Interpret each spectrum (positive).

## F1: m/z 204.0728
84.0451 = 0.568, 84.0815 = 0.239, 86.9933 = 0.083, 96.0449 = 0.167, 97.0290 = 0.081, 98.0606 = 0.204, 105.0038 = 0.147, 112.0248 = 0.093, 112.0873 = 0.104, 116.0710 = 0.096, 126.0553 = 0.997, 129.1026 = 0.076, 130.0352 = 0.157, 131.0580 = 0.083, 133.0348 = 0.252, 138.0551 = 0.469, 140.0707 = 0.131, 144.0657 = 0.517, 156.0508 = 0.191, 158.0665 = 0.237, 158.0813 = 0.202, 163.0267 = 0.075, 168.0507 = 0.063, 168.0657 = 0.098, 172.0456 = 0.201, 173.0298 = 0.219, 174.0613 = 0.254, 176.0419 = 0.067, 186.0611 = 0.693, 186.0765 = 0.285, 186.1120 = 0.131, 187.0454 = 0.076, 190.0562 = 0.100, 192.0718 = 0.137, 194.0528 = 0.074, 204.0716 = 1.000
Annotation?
Neutral losses: CH2O to 174.0613, CH5N to 173.0298, CH2O2 to 158.0665. By mass alone: 144.0657 C6H10NO3+, 126.0553 C6H8NO2+. Elutes at 18 s.

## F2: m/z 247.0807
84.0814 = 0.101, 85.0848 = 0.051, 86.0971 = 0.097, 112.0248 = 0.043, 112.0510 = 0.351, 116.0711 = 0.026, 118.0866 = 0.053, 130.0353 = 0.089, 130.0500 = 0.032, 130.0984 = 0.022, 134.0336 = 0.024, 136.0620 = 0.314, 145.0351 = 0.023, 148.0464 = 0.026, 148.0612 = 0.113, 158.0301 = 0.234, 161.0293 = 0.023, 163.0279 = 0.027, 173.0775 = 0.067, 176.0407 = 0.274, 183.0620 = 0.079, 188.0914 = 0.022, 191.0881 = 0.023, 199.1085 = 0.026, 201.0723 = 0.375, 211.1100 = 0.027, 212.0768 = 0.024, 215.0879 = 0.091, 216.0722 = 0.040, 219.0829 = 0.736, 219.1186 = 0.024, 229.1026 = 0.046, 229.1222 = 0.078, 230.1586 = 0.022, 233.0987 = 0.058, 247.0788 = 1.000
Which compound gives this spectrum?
By mass alone: 84.0814 C5H10N+. Elutes at 18 s.

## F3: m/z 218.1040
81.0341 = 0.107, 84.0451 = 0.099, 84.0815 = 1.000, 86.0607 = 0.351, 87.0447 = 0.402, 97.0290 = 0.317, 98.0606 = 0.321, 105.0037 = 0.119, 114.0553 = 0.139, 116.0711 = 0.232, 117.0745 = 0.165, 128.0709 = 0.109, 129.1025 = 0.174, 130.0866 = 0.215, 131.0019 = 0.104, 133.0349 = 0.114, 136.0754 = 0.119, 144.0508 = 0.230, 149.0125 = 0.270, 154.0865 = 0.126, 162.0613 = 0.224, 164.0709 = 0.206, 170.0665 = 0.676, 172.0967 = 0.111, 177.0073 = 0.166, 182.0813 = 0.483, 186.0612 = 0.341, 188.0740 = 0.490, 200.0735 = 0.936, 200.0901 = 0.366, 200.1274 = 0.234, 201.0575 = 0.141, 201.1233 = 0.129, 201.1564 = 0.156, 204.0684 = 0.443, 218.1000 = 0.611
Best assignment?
Neutral losses: C5H8O4 to 86.0607. By mass alone: 98.0606 C5H8NO+, 97.0290 C5H5O2+, 87.0447 C4H7O2+, 86.0607 C4H8NO+, 84.0815 C5H10N+. Elutes at 18 s.

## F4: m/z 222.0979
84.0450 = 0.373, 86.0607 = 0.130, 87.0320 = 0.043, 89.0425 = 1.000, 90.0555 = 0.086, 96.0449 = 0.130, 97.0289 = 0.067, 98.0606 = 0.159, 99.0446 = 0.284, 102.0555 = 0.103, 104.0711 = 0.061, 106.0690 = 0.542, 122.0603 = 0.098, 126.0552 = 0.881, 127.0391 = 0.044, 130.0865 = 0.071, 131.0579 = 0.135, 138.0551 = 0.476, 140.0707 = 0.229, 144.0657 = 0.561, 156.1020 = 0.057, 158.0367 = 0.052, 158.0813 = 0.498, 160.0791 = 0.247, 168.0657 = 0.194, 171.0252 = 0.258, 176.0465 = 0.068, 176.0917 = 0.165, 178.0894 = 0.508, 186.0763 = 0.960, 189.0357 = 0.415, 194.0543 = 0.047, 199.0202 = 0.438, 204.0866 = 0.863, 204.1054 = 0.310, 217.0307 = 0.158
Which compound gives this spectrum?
Neutral losses: H2O to 204.0866, 2 H2O to 186.0763, 3 H2O to 168.0657, CH2O2 + H2O to 158.0813. Main product ions: 204.0866 C8H14NO5+, 186.0763 C8H12NO4+, 126.0552 C6H8NO2+. C8H16NO6+; most likely C8H15NO6 as [M+H]+. No structure assigned. Elutes at 21 s.

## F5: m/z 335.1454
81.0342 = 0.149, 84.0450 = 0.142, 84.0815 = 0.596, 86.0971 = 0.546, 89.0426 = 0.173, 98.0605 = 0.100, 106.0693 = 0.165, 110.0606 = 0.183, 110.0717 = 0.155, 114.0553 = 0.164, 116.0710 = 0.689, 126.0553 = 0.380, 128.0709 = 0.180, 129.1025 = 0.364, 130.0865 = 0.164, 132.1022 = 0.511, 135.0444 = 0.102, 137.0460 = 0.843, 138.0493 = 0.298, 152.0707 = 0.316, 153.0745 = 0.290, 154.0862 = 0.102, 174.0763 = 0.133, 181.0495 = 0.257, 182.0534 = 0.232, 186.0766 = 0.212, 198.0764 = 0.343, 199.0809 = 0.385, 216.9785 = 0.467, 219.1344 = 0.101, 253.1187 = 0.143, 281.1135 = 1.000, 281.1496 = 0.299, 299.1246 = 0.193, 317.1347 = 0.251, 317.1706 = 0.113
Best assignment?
Neutral losses: H2O to 317.1347, 2 H2O to 299.1246, 3 H2O to 281.1135. Ion formula probably C13H23N2O8+. Elutes at 24 s.
Candidates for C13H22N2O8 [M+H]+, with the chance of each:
  5,7-Di-N-acetyl-legionaminic acid, CC(=O)NC(C(C)O)C1OC(O)(C(=O)O)CC(O)C1NC(C)=O 39%
  5,7-diacetamido-4,6,8-trihydroxy-2-oxononanoic acid, CC(=O)NC(C(C)O)C(O)C(NC(C)=O)C(O)CC(=O)C(=O)O 4%
  none of these 57%

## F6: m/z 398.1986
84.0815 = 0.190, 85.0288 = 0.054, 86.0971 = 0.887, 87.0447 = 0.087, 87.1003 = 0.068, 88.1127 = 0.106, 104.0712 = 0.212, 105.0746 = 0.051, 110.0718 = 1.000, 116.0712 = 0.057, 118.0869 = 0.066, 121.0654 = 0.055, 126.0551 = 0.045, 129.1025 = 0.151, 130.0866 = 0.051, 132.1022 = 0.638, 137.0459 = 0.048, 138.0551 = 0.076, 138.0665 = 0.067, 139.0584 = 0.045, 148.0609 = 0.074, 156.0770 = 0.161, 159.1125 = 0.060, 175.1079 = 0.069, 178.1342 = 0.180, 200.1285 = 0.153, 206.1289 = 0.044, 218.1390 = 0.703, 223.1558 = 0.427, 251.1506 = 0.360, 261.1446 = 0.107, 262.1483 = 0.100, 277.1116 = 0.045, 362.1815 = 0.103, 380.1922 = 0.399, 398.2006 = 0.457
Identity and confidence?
By mass alone: 156.0770 C6H10N3O2+, 104.0712 C4H10NO2+, 88.1127 C5H14N+, 86.0971 C5H12N+, 84.0815 C5H10N+. Elutes at 27 s.

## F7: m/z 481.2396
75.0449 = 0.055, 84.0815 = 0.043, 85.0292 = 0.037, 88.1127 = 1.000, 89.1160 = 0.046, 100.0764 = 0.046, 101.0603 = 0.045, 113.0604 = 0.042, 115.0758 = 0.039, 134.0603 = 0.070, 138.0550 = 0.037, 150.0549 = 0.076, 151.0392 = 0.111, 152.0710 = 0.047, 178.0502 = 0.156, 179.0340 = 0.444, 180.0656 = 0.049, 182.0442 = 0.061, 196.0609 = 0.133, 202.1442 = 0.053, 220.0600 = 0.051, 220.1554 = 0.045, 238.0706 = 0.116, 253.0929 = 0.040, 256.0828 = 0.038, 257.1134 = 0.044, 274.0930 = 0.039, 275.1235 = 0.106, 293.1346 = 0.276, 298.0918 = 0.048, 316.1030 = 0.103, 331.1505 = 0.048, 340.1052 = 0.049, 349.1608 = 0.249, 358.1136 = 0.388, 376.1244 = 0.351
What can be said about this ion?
By mass alone: 88.1127 C5H14N+, 75.0449 C3H7O2+. Elutes at 33 s.

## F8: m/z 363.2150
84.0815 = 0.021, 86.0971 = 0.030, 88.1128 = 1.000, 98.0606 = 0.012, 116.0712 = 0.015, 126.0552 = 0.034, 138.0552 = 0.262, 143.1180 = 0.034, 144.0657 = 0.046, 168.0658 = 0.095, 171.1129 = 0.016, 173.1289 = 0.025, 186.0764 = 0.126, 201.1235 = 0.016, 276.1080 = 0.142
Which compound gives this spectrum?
By mass alone: 88.1128 C5H14N+. Tentative formulas, best first: C16H31N2O7+ (100% of fragment height). Elutes at 37 s.

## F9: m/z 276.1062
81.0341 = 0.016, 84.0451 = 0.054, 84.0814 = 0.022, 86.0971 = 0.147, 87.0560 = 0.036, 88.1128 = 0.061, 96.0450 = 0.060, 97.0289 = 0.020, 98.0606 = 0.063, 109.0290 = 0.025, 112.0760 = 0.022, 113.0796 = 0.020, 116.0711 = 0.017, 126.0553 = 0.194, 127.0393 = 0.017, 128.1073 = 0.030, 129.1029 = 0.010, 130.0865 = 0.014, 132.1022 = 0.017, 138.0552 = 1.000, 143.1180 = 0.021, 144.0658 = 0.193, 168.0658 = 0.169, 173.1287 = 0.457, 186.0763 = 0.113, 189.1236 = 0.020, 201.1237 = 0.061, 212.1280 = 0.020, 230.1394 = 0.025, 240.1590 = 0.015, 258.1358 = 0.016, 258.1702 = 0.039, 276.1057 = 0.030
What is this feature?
[M+H-H2O]+ of C11H19NO8, probably N-Acetylmuramic Acid, CC(=O)NC1C(O)OC(CO)C(O)C1OC(C)C(=O)O. Elutes at 43 s.
Candidates, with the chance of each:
  N-Acetylmuramic Acid, CC(=O)NC1C(O)OC(CO)C(O)C1OC(C)C(=O)O as [M+H-H2O]+ 74%
  CC(O)=NC1C2OCC(O2)C(O)C1OC(C)C(=O)O as [M+H]+ 13%
  none of these 13%

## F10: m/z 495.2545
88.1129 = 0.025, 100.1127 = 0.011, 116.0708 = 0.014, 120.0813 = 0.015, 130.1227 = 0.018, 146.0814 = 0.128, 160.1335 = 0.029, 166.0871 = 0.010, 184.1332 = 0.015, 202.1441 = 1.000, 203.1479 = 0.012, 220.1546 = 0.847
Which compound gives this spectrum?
By mass alone: 146.0814 C6H12NO3+. Tentative formulas, best first: C21H39N2O11+ (97% of fragment height). Elutes at 43 s.

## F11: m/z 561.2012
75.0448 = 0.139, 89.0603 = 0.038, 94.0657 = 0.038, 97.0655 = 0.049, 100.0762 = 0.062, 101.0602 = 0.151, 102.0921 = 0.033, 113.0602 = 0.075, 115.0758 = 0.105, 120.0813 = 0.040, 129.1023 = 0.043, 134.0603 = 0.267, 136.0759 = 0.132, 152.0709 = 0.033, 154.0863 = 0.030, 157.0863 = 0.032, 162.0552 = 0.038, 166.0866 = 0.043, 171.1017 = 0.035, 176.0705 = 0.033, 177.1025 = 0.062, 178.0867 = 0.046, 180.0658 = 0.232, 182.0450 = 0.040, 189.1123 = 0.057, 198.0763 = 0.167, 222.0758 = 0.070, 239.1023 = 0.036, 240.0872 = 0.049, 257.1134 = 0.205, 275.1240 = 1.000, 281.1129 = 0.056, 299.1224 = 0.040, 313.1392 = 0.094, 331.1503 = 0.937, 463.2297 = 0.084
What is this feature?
By mass alone: 115.0758 C6H11O2+, 113.0602 C6H9O2+, 101.0602 C5H9O2+, 100.0762 C5H10NO+, 75.0448 C3H7O2+. Elutes at 45 s.

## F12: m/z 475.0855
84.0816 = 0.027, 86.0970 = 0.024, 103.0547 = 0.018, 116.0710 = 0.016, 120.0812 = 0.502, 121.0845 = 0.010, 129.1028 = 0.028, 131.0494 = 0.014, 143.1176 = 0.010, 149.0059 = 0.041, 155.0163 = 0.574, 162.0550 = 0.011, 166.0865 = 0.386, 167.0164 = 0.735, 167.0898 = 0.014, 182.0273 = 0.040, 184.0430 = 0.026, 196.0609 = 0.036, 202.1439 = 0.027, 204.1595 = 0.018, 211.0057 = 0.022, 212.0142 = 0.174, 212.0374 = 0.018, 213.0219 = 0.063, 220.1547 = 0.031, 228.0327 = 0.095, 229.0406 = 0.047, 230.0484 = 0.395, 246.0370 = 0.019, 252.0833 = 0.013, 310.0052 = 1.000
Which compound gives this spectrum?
By mass alone: 120.0812 C8H10N+. Tentative formulas, best first: C18H23N2O9S2+ (100% of fragment height). Elutes at 47 s.

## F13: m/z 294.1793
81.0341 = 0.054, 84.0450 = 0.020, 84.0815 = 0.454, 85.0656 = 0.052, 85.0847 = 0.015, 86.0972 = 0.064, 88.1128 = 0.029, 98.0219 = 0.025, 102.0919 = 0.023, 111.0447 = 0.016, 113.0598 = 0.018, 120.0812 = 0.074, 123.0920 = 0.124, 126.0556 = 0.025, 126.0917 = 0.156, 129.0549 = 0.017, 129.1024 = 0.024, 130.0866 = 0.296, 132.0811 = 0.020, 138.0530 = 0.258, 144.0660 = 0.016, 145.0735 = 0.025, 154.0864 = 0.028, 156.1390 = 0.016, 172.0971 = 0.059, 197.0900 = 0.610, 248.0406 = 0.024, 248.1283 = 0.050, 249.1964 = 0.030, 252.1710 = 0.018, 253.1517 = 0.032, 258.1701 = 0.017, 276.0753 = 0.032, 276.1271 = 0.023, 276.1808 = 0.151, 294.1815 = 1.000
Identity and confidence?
By mass alone: 130.0866 C6H12NO2+, 126.0917 C7H12NO+, 123.0920 C7H11N2+, 86.0972 C5H12N+, 84.0815 C5H10N+. Elutes at 72 s.

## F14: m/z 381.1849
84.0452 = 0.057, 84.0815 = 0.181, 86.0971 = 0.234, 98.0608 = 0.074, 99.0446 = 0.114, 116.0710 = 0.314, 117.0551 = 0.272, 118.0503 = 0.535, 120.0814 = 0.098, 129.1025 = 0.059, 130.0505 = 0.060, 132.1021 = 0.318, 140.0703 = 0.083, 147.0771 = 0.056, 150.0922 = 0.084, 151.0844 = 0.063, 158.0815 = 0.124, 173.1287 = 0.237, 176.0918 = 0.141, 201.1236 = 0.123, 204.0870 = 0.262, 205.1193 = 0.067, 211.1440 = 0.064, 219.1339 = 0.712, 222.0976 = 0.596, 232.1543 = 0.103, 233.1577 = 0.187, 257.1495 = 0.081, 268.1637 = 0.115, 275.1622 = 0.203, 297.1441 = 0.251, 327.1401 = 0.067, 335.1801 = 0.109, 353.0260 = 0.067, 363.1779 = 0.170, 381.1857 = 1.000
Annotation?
Neutral losses: CH2O2 to 335.1801. By mass alone: 118.0503 C4H8NO3+, 117.0551 C5H9O3+, 116.0710 C5H10NO2+, 86.0971 C5H12N+, 84.0815 C5H10N+. Elutes at 73 s.

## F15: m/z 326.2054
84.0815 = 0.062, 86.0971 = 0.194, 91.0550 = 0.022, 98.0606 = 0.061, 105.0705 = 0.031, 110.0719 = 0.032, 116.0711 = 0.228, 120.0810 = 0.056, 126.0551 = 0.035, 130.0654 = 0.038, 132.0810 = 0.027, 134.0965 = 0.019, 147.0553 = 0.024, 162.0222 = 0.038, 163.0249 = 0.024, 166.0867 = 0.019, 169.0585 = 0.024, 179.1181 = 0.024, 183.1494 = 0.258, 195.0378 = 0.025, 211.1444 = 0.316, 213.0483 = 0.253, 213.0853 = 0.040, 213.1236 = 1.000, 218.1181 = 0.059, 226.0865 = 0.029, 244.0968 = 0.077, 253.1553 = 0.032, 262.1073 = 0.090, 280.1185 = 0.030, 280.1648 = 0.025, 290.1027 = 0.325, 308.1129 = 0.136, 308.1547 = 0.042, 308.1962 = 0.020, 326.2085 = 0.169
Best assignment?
[M+H]+ of C16H27N3O4; a weak lead is Ile-Pro-Pro, CCC(C)C(N)C(=O)N1CCCC1C(=O)N1CCCC1C(=O)O or something close to it. Likely class: Polypeptides. Elutes at 80 s.
Candidates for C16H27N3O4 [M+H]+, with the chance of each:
  Ile-Pro-Pro, CCC(C)C(N)C(=O)N1CCCC1C(=O)N1CCCC1C(=O)O 24%
  Leu-Pro-Pro, CC(C)CC(N)C(=O)N1CCCC1C(=O)N1CCCC1C(=O)O 22%
  none of these 54%

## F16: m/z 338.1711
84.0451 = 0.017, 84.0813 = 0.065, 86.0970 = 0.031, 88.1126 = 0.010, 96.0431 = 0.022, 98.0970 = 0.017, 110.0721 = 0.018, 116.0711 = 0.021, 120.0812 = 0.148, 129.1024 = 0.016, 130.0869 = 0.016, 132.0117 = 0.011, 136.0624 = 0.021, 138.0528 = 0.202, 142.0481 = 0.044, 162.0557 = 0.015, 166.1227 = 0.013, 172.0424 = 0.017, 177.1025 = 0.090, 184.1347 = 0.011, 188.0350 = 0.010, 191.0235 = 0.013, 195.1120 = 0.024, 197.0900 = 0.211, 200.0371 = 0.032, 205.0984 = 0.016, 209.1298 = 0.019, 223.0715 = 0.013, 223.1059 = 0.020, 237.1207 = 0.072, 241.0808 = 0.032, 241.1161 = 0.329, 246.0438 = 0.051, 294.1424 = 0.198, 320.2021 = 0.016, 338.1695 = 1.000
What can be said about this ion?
C14H25N3NaO5+; most likely C14H25N3O5 as [M+Na]+. No structure assigned. This ion alone may not settle the call. Elutes at 82 s.

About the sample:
Source: Mus musculus
Instrument: Q Exactive
Study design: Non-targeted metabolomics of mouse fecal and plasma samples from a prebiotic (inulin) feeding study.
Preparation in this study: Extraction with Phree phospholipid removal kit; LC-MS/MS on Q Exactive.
Sample: material: feces; extract: Phree phospholipid removal kit; treatment: inulin prebiotic
Data set: Plasma and Fecal Samples
Repository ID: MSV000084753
